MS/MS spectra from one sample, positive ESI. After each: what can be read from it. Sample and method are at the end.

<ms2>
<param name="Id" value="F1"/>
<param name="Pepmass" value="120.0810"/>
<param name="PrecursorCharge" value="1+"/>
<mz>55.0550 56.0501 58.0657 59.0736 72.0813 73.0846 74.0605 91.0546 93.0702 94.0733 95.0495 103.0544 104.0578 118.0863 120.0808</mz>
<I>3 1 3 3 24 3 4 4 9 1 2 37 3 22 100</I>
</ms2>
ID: Ion formula C8H10N+; adduct and structure open. Observed at 0.5 min.

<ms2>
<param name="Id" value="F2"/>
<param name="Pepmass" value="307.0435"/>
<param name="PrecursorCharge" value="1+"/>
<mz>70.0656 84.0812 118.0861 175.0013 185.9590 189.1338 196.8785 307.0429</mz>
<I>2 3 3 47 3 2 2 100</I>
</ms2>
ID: Tentatively Inosine, O=c1nc[nH]c2c1ncn2C1OC(CO)C(O)C1O (C10H12N4O5, [M+K]+). Another ion of the same compound would help confirm this. (p = 0.65). Observed at 0.3 min.
Assigned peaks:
  84.0812 C5H10N+
  307.0429 C10H12KN4O5+ precursor

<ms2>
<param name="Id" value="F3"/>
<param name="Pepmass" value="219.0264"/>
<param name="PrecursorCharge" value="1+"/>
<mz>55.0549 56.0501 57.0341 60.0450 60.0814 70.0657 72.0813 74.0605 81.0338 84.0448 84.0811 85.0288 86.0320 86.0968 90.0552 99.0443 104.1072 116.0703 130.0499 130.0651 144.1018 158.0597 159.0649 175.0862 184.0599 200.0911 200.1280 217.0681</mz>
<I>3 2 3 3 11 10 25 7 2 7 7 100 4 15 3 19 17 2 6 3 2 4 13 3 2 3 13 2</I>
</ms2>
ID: Small ions: 130.0499 C5H8NO3+, 85.0288 C4H5O2+, 84.0448 C4H6NO+, 74.0605 C3H8NO+, 70.0657 C4H8N+. Possible markers: 85.0288 (the acylcarnitine marker). Observed at 0.4 min.

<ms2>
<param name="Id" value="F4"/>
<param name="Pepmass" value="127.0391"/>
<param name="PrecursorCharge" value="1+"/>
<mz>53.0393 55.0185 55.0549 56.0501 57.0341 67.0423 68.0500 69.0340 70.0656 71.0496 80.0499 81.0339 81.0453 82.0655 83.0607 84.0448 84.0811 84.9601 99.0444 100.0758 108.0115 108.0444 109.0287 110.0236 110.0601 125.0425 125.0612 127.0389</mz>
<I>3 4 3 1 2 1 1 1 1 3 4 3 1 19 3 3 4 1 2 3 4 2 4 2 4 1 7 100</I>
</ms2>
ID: Neutral losses: H2O to 109.0287, CO to 99.0444, CH2O2 to 81.0339, C2H2O3 to 53.0393. Small ions: 109.0287 C6H5O2+, 99.0444 C5H7O2+, 81.0453 C4H5N2+, 81.0339 C5H5O+, 71.0496 C4H7O+, 69.0340 C4H5O+, 57.0341 C3H5O+, 55.0549 C4H7+, 55.0185 C3H3O+, 53.0393 C4H5+. Observed at 0.4 min.

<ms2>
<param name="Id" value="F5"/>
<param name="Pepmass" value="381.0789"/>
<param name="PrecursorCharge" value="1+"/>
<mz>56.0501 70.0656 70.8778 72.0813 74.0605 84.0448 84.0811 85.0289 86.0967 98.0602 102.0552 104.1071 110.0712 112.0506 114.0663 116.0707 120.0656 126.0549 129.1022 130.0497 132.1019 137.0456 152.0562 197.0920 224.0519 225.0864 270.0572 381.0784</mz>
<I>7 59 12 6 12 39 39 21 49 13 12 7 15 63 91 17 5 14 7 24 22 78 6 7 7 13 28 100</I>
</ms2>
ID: Small ions: 130.0497 C5H8NO3+, 120.0656 C4H10NO3+, 116.0707 C5H10NO2+, 114.0663 C4H8N3O+, 112.0506 C4H6N3O+, 110.0712 C5H8N3+, 104.1071 C5H14NO+, 102.0552 C4H8NO2+, 86.0967 C5H12N+, 85.0289 C4H5O2+, 84.0811 C5H10N+, 84.0448 C4H6NO+, 74.0605 C3H8NO+, 72.0813 C4H10N+, 70.0656 C4H8N+, 56.0501 C3H6N+. Possible markers: 110.0712 (histidine immonium), 86.0967 (leucine or isoleucine immonium), 84.0811 (lysine or pipecolate immonium). Observed at 0.4 min.

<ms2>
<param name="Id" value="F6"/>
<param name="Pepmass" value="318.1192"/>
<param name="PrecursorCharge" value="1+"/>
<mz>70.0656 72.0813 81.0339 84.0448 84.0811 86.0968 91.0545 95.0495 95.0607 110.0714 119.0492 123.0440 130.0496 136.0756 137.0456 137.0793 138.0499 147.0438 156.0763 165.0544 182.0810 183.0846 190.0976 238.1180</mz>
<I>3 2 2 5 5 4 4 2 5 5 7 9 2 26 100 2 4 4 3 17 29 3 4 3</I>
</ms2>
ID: Small ions: 110.0714 C5H8N3+, 95.0607 C5H7N2+, 84.0448 C4H6NO+. Formula candidates: C14H16N5O4+ (score 0.30, explains 93%). Observed at 0.4 min.

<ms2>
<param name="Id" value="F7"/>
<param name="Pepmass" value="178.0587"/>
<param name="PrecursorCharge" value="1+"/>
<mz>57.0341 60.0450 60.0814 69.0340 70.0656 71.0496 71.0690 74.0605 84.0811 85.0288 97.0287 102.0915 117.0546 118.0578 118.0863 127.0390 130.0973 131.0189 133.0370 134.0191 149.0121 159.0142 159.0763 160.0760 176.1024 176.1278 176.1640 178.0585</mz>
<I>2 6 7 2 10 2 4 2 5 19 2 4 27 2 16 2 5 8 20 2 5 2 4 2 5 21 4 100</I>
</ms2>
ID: Tentative composition C6H9N3NaO2+. Observed at 0.3 min.

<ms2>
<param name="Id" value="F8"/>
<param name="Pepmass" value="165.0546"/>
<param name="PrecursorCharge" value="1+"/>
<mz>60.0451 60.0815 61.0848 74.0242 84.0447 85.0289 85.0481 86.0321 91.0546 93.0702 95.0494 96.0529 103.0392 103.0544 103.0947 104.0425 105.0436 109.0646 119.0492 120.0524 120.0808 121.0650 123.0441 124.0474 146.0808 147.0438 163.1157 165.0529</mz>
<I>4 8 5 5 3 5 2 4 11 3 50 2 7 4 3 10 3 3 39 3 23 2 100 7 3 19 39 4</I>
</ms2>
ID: Neutral losses: H2O to 147.0438, C2H2O to 123.0441, CH2O2 to 119.0492, C2H2O3 to 91.0546. Formula candidates: C9H9O3+ (score 0.96, explains 53%). Top candidate: [M+H]+ of C9H8O3. Assuming C9H9O3+: assigned ions: 147.0438 C9H7O2+, 123.0441 C7H7O2+, 119.0492 C8H7O+, 103.0544 C8H7+, 95.0494 C6H7O+, 91.0546 C7H7+, 85.0289 C4H5O2+. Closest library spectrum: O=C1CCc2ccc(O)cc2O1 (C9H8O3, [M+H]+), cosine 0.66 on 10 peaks; too weak to name it. Observed at 0.4 min.

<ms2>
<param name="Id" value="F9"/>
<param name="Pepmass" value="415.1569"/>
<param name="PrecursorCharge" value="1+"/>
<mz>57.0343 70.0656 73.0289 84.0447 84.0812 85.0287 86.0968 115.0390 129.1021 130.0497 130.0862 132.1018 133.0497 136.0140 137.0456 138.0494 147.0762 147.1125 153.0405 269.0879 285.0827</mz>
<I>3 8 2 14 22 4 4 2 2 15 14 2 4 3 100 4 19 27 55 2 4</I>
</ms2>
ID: Small ions: 147.1125 C6H15N2O2+, 147.0762 C5H11N2O3+, 130.0497 C5H8NO3+, 84.0812 C5H10N+, 84.0447 C4H6NO+, 70.0656 C4H8N+. Possible markers: 84.0812 (lysine or pipecolate immonium). Formula candidates: C15H23N6O8+ (score 0.18, explains 97%). Observed at 0.4 min.

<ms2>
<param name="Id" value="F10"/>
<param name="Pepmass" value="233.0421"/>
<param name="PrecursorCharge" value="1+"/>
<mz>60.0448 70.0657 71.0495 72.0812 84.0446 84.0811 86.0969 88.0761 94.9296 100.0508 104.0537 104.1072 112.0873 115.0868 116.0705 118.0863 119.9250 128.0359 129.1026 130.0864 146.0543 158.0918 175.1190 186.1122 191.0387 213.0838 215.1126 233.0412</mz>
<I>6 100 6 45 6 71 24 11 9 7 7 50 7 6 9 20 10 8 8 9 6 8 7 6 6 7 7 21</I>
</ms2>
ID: Small ions: 116.0705 C5H10NO2+, 88.0761 C4H10NO+, 84.0811 C5H10N+, 84.0446 C4H6NO+, 72.0812 C4H10N+, 71.0495 C4H7O+, 70.0657 C4H8N+, 60.0448 C2H6NO+. Possible markers: 84.0811 (lysine or pipecolate immonium), 70.0657 (proline immonium). Observed at 0.3 min.

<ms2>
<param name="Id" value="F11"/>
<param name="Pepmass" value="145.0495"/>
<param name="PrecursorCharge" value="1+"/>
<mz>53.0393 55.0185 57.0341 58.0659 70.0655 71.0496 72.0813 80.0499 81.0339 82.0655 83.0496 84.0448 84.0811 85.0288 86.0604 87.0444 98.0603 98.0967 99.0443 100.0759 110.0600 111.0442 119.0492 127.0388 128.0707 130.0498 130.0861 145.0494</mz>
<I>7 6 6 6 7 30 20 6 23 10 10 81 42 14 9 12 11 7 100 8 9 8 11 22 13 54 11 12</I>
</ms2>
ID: Neutral losses: H2O to 127.0388, CH2O2 to 99.0443, CH2O2 + H2O to 81.0339, C2H2O3 to 71.0496. Small ions: 87.0444 C4H7O2+, 85.0288 C4H5O2+, 84.0448 C4H6NO+, 83.0496 C5H7O+, 82.0655 C5H8N+, 81.0339 C5H5O+, 80.0499 C5H6N+, 71.0496 C4H7O+, 57.0341 C3H5O+, 55.0185 C3H3O+, 53.0393 C4H5+. Possible markers: 84.0448 (glutamate or glutamine fragment). Observed at 0.5 min.

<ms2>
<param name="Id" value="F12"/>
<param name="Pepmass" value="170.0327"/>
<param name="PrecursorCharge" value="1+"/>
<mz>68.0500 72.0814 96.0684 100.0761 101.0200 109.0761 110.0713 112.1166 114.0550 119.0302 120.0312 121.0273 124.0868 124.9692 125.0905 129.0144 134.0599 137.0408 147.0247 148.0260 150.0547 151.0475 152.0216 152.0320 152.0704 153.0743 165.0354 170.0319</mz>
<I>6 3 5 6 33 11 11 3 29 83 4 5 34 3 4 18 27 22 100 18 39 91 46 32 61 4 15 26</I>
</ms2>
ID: Tentative composition C4H9KN3O2+. Another ion of the same compound would help confirm this. Much of the strong signal is not assigned to this ion. Observed at 0.3 min.

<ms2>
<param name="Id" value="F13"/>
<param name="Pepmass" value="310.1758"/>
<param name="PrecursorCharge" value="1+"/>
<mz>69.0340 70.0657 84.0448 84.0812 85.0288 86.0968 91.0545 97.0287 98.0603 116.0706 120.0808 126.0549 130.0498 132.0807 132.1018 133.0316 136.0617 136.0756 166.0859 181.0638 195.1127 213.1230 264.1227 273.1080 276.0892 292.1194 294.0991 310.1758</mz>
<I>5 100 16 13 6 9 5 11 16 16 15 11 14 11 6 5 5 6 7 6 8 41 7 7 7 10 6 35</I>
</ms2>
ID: Tentatively Pro-Pro-Pro, O=C(O)C1CCCN1C(=O)C1CCCN1C(=O)C1CCCN1 or a related isomer (C15H23N3O4, [M+H]+). (p = 0.66). Observed at 0.5 min.
Chance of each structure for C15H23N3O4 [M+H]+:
  0.66 Pro-Pro-Pro, O=C(O)C1CCCN1C(=O)C1CCCN1C(=O)C1CCCN1
  0.34 other
Assigned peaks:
  69.0340 C4H5O+
  70.0657 C4H8N+
  84.0448 C4H6NO+
  84.0812 C5H10N+
  85.0288 C4H5O2+
  86.0968 C5H12N+
  91.0545 C7H7+
  97.0287 C5H5O2+
  98.0603 C5H8NO+
  116.0706 C5H10NO2+
  120.0808 C8H10N+
  126.0549 C6H8NO2+
  130.0498 C5H8NO3+
  132.0807 C9H10N+
  132.1018 C6H14NO2+
  136.0756 C8H10NO+
  166.0859 C9H12NO2+
  195.1127 C10H15N2O2+
  213.1230 C10H17N2O3+ loss of C5H7NO
  264.1227 C14H18NO4+ loss of CH6N2
  310.1758 C15H24N3O4+ precursor

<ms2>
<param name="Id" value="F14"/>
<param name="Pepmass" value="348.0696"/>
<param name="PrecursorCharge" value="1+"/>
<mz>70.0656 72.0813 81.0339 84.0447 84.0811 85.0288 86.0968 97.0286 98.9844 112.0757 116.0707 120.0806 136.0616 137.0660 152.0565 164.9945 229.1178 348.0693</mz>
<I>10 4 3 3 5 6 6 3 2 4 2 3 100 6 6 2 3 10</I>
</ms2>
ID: [M+H]+ of C10H14N5O7P; probably 3'-AMP, Nc1ncnc2c1ncn2C1OC(CO)C(OP(=O)(O)O)C1O or a near isomer. Class: Purine nucleotides. (p = 0.86). Observed at 0.5 min.
Chance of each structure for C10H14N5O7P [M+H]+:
  0.42 3'-AMP, Nc1ncnc2c1ncn2C1OC(CO)C(OP(=O)(O)O)C1O
  0.14 2'-Adenylic acid, Nc1ncnc2c1ncn2C1OC(CO)C(O)C1OP(=O)(O)O
  0.05 adenosine 5'-monophosphate, Nc1ncnc2c1ncn2C1OC(COP(=O)(O)O)C(O)C1O
  0.39 other
Assigned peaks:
  70.0656 C4H8N+
  84.0811 C5H10N+
  85.0288 C4H5O2+
  86.0968 C5H12N+
  348.0693 C10H15N5O7P+ precursor

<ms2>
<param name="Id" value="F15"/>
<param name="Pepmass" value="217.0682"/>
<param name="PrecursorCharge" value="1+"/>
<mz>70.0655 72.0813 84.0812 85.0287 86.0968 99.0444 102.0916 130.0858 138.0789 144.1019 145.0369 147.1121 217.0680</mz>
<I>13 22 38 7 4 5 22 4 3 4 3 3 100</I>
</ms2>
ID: Small ions: 70.0655 C4H8N+. Possible markers: 70.0655 (proline immonium). Observed at 0.3 min.

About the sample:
Sample origin: Mus musculus
Mass spectrometer: Q Exactive Plus
Study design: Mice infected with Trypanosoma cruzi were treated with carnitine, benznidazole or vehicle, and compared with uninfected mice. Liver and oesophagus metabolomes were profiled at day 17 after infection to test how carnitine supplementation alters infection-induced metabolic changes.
Treatment: infected, vehicle (water)
Health: acute Chagas disease
Strain: C3H/HeJ
Material: liver
Time: 17 days after infection
Method: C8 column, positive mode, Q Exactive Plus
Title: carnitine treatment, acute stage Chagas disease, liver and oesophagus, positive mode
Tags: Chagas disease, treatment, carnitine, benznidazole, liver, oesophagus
